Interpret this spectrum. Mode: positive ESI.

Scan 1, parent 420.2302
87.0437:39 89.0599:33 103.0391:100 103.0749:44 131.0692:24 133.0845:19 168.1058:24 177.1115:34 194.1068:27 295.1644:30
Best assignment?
Ion formula probably C25H30N3O3+. A better scan would help confirm this. Retention 3.5 min.
Peak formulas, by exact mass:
87.0437 C4H7O2+
103.0391 C4H7O3+
103.0749 C5H11O2+
131.0692 C6H11O3+

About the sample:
Species: Homo sapiens
Acquired on: maXis impact HD
Study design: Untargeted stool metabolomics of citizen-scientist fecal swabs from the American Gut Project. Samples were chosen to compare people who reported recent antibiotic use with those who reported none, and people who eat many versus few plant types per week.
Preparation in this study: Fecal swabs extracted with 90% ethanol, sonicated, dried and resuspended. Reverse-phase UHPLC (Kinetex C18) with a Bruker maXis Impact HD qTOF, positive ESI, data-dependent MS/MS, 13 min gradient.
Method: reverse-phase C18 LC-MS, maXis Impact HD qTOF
Extract: 90% ethanol-water
Material: stool (fecal swab)
Study: American Gut Phase 1 - Metabolomics
Tags: human, stool, fecal, metabolome
MassIVE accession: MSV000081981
